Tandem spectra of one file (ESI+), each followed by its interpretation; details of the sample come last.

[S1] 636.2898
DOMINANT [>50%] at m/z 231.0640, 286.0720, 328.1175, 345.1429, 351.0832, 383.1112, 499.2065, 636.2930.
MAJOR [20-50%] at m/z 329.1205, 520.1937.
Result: Candidate ion formulas, none certain: C34H42N3O9+ 0.15. Observed at 240 s.

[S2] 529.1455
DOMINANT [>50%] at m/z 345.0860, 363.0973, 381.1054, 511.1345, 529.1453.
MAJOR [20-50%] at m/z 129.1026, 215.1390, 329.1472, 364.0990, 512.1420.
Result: Candidate ion formulas, none certain: C25H25N2O11+ 0.18. Neutral losses: H2O to 511.1345. Small ions: 129.1026 C6H13N2O+. Observed at 240 s.

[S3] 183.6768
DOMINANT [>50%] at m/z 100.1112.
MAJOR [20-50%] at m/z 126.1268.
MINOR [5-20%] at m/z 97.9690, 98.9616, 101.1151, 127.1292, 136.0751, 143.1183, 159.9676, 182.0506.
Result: No annotation. Observed at 241 s.

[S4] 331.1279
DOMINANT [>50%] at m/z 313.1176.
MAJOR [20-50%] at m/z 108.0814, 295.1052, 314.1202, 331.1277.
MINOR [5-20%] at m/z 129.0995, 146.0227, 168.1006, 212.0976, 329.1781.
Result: Likely formula C17H18N2O5 ([M+H]+, ion C17H19N2O5+). Estimated probability 0.89. Observed at 246 s.
Annotated peaks: 108.0814 = C7H10N+; 168.1006 = C9H14NO2+; 295.1052 = C17H15N2O3+; 313.1176 = C17H17N2O4+; 331.1277 = C17H19N2O5+ precursor

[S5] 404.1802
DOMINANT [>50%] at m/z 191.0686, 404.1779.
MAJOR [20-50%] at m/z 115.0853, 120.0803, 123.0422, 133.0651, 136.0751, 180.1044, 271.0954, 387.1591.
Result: Small ions: 120.0803 C8H10N+. Observed at 247 s.

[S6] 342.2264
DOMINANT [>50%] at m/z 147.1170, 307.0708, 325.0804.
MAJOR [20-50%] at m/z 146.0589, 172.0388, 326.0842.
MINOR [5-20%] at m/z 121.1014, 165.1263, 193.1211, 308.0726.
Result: Best ion formula, uncertain: C18H32NO5+. Much of the strong signal is not assigned to this ion. Observed at 247 s.

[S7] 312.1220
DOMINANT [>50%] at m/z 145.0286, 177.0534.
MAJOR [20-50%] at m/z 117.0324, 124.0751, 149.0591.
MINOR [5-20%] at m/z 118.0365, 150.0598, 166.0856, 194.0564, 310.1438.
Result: Ion formula C18H18NO4+; adduct and structure open. Estimated probability 0.97. Observed at 249 s.
Annotated peaks: 117.0324 = C8H5O+; 124.0751 = C7H10NO+; 145.0286 = C9H5O2+; 149.0591 = C9H9O2+; 166.0856 = C9H12NO2+; 177.0534 = C10H9O3+; 194.0564 = C10H10O4+•
Possible structures for C18H19NO5 [M+H-H2O]+ (probability): N-trans-Feruloyloctopamine, COc1cc(C=CC(=O)NCC(O)c2ccc(O)cc2)ccc1O: 30%; none of these: 70%

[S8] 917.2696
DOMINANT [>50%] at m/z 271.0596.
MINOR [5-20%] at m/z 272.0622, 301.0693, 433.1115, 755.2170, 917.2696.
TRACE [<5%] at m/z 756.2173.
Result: Likely formula C43H49O22 ([M]+, ion C43H49O22+). Likely class: Flavonoids. Estimated probability 0.86. Observed at 251 s.
Annotated peaks: 271.0596 = C15H11O5+; 301.0693 = C16H13O6+; 433.1115 = C21H21O10+; 755.2170 = C37H39O17+; 917.2696 = C43H49O22+ precursor
Possible structures for C43H49O22 [M]+ (probability): Pelargonidin 3-(4'''-feruloylrutinoside)-5-glucoside, COc1cc(C=CC(=O)OC2C(C)OC(OCC3OC(Oc4cc5c(OC6OC(CO)C(O)C(O)C6O)cc(O)cc5[o+]c4-c4ccc(O)cc4)C(O)C(O)C3O)C(O)C2O)ccc1O: 27%; none of these: 73%

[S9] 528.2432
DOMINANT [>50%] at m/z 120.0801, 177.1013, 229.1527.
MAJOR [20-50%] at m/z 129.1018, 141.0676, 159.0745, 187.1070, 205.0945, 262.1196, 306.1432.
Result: Small ions: 120.0801 C8H10N+. Observed at 252 s.

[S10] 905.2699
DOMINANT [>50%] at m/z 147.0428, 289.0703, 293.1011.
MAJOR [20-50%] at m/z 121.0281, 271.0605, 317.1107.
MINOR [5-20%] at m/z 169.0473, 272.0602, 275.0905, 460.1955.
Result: Likely formula C42H48O22 ([M+H]+, ion C42H49O22+). Estimated probability 0.89. Observed at 257 s.
Annotated peaks: 121.0281 = C7H5O2+; 147.0428 = C9H7O2+; 271.0605 = C15H11O5+; 275.0905 = C15H15O5+; 289.0703 = C15H13O6+; 293.1011 = C15H17O6+
Possible structures for C42H48O22 [M+H]+ (probability): CC1OC(OCC2OC(OC3=C(c4ccc(O)c(O)c4)OC4=CC(O)C=C(OC5OC(CO)C(O)C(O)C5O)C4=C3)C(O)C(O)C2O)C(O)C(O)C1OC(=O)C=Cc1ccc(O)cc1 (in silico): 13%; none of these: 87%

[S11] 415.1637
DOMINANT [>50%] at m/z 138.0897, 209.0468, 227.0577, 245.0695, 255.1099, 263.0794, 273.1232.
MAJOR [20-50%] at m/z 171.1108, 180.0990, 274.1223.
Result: No annotation. Observed at 262 s.

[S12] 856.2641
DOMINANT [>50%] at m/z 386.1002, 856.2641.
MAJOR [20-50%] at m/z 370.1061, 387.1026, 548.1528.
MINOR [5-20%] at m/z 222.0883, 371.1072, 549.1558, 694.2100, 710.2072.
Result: Best ion formula, uncertain: C41H46NO19+. Estimated probability 0.61. Observed at 263 s.
Annotated peaks: 370.1061 = C23H16NO4+; 386.1002 = C23H16NO5+; 548.1528 = C29H26NO10+; 694.2100 = C35H36NO14+; 710.2072 = C35H36NO15+

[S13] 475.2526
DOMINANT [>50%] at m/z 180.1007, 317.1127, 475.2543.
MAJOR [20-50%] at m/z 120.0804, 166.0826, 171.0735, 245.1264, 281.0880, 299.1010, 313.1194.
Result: Small ions: 120.0804 C8H10N+. Observed at 270 s.

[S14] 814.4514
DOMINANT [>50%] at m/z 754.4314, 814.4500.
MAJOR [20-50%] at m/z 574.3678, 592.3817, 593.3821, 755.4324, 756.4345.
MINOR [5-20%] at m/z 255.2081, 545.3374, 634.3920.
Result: Neutral losses: C2H4O2 to 754.4314. Observed at 271 s.

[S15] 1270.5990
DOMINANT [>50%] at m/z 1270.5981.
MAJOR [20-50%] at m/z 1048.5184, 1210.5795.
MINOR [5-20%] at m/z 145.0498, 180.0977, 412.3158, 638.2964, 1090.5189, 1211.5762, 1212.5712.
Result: Likely formula C58H95NO29 ([M+H]+, ion C58H96NO29+). This scan alone may not settle the call. Estimated probability 0.71. Observed at 272 s.
Annotated peaks: 145.0498 = C6H9O4+; 1048.5184 = C46H82NO25+; 1210.5795 = C56H92NO27+; 1212.5712 = C56H92O28+•; 1270.5981 = C58H96NO29+ precursor
Possible structures for C58H95NO29 [M+H]+ (probability): Esculeoside A, CC(=O)OC1CC(COC2OC(CO)C(O)C(O)C2O)CNC12OC1CC3C4CCC5CC(OC6OC(CO)C(OC7OC(CO)C(O)C(OC8OCC(O)C(O)C8O)C7OC7OC(CO)C(O)C(O)C7O)C(O)C6O)CCC5(C)C4CCC3(C)C1C2C: 28%; none of these: 72%

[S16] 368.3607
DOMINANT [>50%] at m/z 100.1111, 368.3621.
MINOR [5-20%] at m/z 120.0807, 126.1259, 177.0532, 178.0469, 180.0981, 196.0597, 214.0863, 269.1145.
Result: Small ions: 120.0807 C8H10N+, 100.1111 C6H14N+. Observed at 272 s.

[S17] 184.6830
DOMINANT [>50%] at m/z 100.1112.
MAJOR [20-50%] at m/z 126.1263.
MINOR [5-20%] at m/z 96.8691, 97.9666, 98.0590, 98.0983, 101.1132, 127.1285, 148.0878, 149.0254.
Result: No confident match or formula. Observed at 273 s.

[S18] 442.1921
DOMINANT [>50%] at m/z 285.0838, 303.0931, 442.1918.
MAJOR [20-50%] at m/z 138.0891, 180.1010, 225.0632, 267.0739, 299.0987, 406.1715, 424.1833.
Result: Neutral losses: 2 H2O to 406.1715. Observed at 273 s.

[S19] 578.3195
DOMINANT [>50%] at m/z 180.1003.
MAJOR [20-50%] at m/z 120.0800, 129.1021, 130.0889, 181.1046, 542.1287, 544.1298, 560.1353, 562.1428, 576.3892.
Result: Small ions: 129.1021 C6H13N2O+, 120.0800 C8H10N+. Observed at 285 s.

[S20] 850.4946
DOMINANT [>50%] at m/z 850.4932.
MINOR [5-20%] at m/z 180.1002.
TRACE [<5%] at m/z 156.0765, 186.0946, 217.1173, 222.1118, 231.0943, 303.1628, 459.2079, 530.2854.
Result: Best ion formula, uncertain: C36H77NNaO19+. This ion alone may not settle the call. Observed at 286 s.

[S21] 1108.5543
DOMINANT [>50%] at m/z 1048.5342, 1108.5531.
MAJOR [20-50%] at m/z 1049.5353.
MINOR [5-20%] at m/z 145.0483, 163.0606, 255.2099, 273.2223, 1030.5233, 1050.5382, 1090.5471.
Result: Tentatively CC(=O)OC1C(C)CNC2C(C)C3C(CC4C5CCC6CC(OC7OC(CO)C(OC8OC(CO)C(O)C(OC9OCC(O)C(O)C9O)C8OC8OC(CO)C(O)C(O)C8O)C(O)C7O)CCC6(C)C5CCC43C)OC21O or a related isomer (C52H85NO24, [M+H]+). Likely class: Steroids and steroid derivatives. This scan alone may not settle the call. Estimated probability 0.67. Observed at 287 s.
Annotated peaks: 145.0483 = C6H9O4+; 255.2099 = C19H27+; 1030.5233 = C50H80NO21+; 1048.5342 = C50H82NO22+; 1049.5353 = C50H83NO22+•; 1108.5531 = C52H86NO24+ precursor
Possible structures for C52H85NO24 [M+H]+ (probability): CC(=O)OC1C(C)CNC2C(C)C3C(CC4C5CCC6CC(OC7OC(CO)C(OC8OC(CO)C(O)C(OC9OCC(O)C(O)C9O)C8OC8OC(CO)C(O)C(O)C8O)C(O)C7O)CCC6(C)C5CCC43C)OC21O: 14%; CC(=O)OC1CC(CO)CNC12OC1CC3C4CCC5CC(OC6OC(CO)C(OC7OC(CO)C(O)C(OC8OCC(O)C(O)C8O)C7OC7OC(CO)C(O)C(O)C7O)C(O)C6O)CCC5(C)C4CCC3(C)C1C2C (in silico): 4%; none of these: 82%

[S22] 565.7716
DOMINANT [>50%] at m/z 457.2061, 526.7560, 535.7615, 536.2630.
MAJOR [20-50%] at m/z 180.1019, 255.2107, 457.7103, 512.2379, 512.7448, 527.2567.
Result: Neutral losses: CH2O to 535.7615. Observed at 287 s.

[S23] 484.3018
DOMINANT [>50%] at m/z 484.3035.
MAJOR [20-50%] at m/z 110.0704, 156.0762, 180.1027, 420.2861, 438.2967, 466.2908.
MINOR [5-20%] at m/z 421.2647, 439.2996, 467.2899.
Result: Neutral losses: H2O to 466.2908, CH2O2 to 438.2967, CH2O2 + H2O to 420.2861. Small ions: 156.0762 C6H10N3O2+, 110.0704 C5H8N3+. Observed at 291 s.

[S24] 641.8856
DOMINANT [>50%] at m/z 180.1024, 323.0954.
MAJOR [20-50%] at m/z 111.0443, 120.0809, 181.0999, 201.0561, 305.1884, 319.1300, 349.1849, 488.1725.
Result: Small ions: 120.0809 C8H10N+, 111.0443 C6H7O2+. Observed at 294 s.

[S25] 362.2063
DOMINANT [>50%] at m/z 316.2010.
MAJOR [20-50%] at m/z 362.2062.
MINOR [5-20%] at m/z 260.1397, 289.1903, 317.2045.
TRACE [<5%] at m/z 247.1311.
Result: Best ion formula, uncertain: C19H28N3O4+. Estimated probability 0.58. Observed at 299 s.
Annotated peaks: 247.1311 = C15H19O3+; 289.1903 = C17H25N2O2+; 316.2010 = C18H26N3O2+; 362.2062 = C19H28N3O4+ precursor

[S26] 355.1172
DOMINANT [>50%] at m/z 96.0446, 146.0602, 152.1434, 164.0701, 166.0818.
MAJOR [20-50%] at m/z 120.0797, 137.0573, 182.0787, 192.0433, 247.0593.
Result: Small ions: 152.1434 C10H18N+, 120.0797 C8H10N+, 96.0446 C5H6NO+. Observed at 299 s.

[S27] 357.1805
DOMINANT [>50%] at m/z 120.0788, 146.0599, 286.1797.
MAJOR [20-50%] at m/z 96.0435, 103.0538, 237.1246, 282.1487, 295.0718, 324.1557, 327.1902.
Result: Neutral losses: C2H5NO2 to 282.1487. Small ions: 103.0538 C8H7+. Observed at 301 s.

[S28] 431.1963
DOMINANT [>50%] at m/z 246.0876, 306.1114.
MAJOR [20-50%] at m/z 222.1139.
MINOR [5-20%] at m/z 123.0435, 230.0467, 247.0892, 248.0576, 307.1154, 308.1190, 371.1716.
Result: No annotation. Observed at 307 s.

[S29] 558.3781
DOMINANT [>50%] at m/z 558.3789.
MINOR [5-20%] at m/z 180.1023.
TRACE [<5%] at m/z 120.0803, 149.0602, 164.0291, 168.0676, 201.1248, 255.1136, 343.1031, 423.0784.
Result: Small ions: 120.0803 C8H10N+. Observed at 312 s.

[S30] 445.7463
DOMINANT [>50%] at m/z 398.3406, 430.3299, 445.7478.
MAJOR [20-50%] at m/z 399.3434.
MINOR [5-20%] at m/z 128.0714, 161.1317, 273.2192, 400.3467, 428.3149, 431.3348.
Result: Small ions: 161.1317 C12H17+. Observed at 315 s.

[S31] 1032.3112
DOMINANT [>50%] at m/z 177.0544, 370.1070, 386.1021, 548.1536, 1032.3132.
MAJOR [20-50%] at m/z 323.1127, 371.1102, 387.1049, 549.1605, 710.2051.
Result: Unknown. Observed at 321 s.

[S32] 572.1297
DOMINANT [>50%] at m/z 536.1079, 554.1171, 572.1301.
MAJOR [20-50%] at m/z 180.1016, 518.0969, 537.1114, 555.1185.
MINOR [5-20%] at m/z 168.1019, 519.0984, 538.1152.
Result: Neutral losses: H2O to 554.1171, 2 H2O to 536.1079, 3 H2O to 518.0969. Observed at 329 s.

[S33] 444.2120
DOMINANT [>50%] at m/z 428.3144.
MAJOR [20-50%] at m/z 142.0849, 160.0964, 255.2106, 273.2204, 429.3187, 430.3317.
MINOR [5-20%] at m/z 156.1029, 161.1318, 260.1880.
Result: Small ions: 161.1318 C12H17+, 160.0964 C7H14NO3+. Observed at 333 s.

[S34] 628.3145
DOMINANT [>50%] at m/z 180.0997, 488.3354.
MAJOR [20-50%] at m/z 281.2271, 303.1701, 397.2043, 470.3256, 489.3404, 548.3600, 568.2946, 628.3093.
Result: Neutral losses: C2H4O2 to 568.2946. Observed at 336 s.

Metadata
The study covers: Homo sapiens, Rattus norvegicus
Acquired on: maXis
Preparation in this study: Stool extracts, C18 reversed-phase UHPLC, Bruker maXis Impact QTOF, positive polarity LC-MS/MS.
Material: stool
Method: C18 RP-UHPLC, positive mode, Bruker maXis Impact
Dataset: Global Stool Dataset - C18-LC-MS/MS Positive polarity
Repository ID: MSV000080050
